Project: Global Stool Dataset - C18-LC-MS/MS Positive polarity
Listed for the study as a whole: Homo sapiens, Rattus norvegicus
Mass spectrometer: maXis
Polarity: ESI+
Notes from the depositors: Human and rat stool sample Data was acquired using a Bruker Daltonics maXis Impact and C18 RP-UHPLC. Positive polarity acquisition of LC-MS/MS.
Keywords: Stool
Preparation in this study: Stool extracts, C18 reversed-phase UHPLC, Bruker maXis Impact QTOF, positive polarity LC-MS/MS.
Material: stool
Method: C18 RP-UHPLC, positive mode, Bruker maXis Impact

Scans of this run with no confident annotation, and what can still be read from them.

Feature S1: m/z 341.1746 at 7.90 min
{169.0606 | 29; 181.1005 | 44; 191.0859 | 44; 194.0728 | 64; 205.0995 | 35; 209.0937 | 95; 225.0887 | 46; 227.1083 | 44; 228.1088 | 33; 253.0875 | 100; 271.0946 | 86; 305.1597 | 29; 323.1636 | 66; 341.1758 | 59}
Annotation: Ion C21H25O4+, likely [M+H]+ of C21H24O4; structure open.

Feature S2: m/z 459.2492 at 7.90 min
{147.0786 | 13; 193.1219 | 51 (C12H17O2+); 194.1246 | 12; 217.1197 | 20; 231.1355 | 28; 243.1404 | 12; 257.1487 | 13 (C12H21N2O4+); 271.1315 | 14 (C17H19O3+); 285.1470 | 13 (C18H21O3+); 299.1998 | 100 (C20H27O2+); 300.2005 | 13; 309.1812 | 9 (C16H25N2O4+); 327.1957 | 99 (C21H27O3+); 328.2015 | 17}
Annotation: Best ion formula, uncertain: C25H35N2O6+.

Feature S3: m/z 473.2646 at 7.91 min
{147.0765 | 26 (C5H11N2O3+); 193.1215 | 48 (C12H17O2+); 231.1373 | 33 (C15H19O2+); 257.1557 | 26; 285.1829 | 21 (C19H25O2+); 299.1993 | 80 (C20H27O2+); 327.1957 | 100 (C21H27O3+); 328.1984 | 33; 341.1752 | 49 (C21H25O4+); 413.2664 | 40; 414.2599 | 21 (C25H36NO4+ (CHNO2 lost)); 429.2211 | 26; 447.2368 | 29; 471.2998 | 23}
Annotation: Best ion formula, uncertain: C26H37N2O6+.

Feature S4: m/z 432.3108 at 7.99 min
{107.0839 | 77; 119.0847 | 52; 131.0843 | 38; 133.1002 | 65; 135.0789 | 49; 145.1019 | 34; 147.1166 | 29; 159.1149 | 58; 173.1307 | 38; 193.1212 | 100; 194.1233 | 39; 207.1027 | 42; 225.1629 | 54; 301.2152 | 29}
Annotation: Composition C26H42NO4+; not identified further. Much of the strong signal is not assigned to this ion.

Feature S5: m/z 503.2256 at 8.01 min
{193.1205 | 51 (C12H17O2+); 217.1196 | 16; 231.1390 | 29; 257.1513 | 15 (C17H21O2+); 271.1709 | 18; 285.1867 | 18; 297.1823 | 18 (C20H25O2+); 299.1991 | 54 (C20H27O2+); 300.2048 | 19; 313.2133 | 33 (C21H29O2+); 327.1963 | 100 (C21H27O3+); 328.1970 | 27; 328.2366 | 15 (C22H32O2+•); 439.2164 | 17}
Annotation: Best ion formula, uncertain: C27H35O9+. This scan alone may not settle the call.

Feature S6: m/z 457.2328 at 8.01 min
{119.0857 | 8 (C9H11+); 193.1199 | 16; 231.1345 | 13 (C10H19N2O4+); 282.1595 | 49 (C19H22O2+•); 283.1671 | 15 (C19H23O2+); 297.1840 | 100 (C20H25O2+); 298.1875 | 20; 299.1987 | 35 (C20H27O2+); 310.1538 | 12 (C20H22O3+•); 325.1802 | 59 (C21H25O3+); 326.1798 | 12; 327.1932 | 14 (C21H27O3+); 413.2831 | 10; 440.2031 | 9 (C25H30NO6+ (NH3 lost))}
Annotation: Best ion formula, uncertain: C25H33N2O6+.

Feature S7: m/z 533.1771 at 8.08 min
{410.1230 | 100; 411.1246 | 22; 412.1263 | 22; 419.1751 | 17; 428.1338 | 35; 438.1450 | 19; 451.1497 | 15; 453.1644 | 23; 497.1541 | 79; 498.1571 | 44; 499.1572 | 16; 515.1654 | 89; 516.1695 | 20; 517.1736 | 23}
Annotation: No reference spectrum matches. No formula scored well. Mass differences fit H2O to 515.1654, 2 H2O to 497.1541.

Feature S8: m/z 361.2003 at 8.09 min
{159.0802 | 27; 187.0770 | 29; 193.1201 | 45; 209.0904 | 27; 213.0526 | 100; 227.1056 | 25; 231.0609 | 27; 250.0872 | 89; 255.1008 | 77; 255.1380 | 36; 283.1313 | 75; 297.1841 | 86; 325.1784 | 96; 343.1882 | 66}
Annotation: Ion C21H29O5+, likely [M+H]+ of C21H28O5; structure open. Much of the strong signal is not assigned to this ion.

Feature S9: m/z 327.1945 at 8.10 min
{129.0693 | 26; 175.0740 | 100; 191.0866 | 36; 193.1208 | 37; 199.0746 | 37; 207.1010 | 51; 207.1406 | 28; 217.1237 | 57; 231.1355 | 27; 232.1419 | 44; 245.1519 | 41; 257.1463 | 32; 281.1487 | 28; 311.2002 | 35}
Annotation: Best ion formula, uncertain: C21H27O3+.

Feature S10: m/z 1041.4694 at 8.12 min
{299.1983 | 3; 327.1946 | 28 (C21H27O3+); 328.1976 | 6; 345.2058 | 100 (C21H29O4+); 346.2085 | 23; 347.2119 | 5; 503.2258 | 6 (C27H35O9+); 519.2200 | 4; 521.2372 | 8; 522.2412 | 2}
Annotation: Ion C54H73O20+, likely [2M+H]+ of C27H36O10; structure open. This ion alone may not settle the call.

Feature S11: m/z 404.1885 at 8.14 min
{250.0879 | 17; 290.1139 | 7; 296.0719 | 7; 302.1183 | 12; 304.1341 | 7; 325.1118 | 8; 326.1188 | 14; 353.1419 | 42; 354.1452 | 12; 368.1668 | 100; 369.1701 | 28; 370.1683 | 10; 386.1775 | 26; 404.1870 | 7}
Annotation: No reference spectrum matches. No formula scored well. Mass differences fit H2O to 386.1775, 2 H2O to 368.1668.

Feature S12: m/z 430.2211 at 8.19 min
{193.1208 | 8 (C12H17O2+); 231.1376 | 8 (C15H19O2+); 255.1382 | 5 (C17H19O2+); 281.1542 | 5 (C19H21O2+); 282.1616 | 67 (C19H22O2+•); 283.1304 | 5 (C18H19O3+); 283.1633 | 20; 297.1844 | 100 (C20H25O2+); 298.1868 | 27; 299.1982 | 18 (C20H27O2+); 310.1544 | 15 (C20H22O3+•); 325.1788 | 58 (C21H25O3+); 326.1821 | 13; 327.1962 | 11 (C21H27O3+)}
Annotation: Best ion formula, uncertain: C24H32NO6+.

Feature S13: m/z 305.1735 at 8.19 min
{145.0669 | 19; 149.0594 | 21 (C9H9O2+); 161.0563 | 22; 165.0914 | 17 (C10H13O2+); 189.0905 | 23 (C12H13O2+); 193.1205 | 56 (C12H17O2+); 207.1020 | 51 (C12H15O3+ (C6H10O lost)); 217.0849 | 20 (C13H13O3+ (C5H12O lost)); 217.1197 | 18; 231.1383 | 42 (C15H19O2+ (C3H6O2 lost)); 245.1513 | 50 (C16H21O2+ (C2H4O2 lost)); 259.1680 | 100 (C17H23O2+ (CH2O2 lost)); 269.1560 | 18; 287.1665 | 30}
Annotation: Best ion formula, uncertain: C18H25O4+.
Chance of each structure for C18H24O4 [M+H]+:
  CCC(C1CCc2cc(OC)ccc2C1=O)C(C)(C)C(=O)O 0.14
  none of these 0.86

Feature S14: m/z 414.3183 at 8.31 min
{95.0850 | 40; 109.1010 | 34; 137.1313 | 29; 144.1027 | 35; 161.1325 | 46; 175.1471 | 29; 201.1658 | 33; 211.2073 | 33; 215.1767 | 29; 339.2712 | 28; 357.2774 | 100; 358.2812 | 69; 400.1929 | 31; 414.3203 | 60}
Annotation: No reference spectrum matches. No formula scored well. Small ions: 161.1325 C12H17+, 137.1313 C10H17+, 109.1010 C8H13+, 95.0850 C7H11+.

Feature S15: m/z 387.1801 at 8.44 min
{159.0798 | 8 (C11H11O+); 225.0574 | 8; 243.0634 | 7 (C14H11O4+); 267.1005 | 7 (C17H15O3+); 269.1119 | 5; 281.1169 | 6 (C18H17O3+); 309.1123 | 21 (C19H17O4+ (C3H10O2 lost)); 323.1631 | 40 (C21H23O3+ (CH2O2 + H2O lost)); 324.1667 | 8; 327.1210 | 19 (C19H19O5+ (C3H8O lost)); 351.1581 | 47 (C22H23O4+ (2 H2O lost)); 352.1615 | 7; 369.1689 | 100 (C22H25O5+ (H2O lost)); 370.1716 | 23}
Annotation: Ion C22H27O6+, likely [M+H]+ of C22H26O6; structure open.
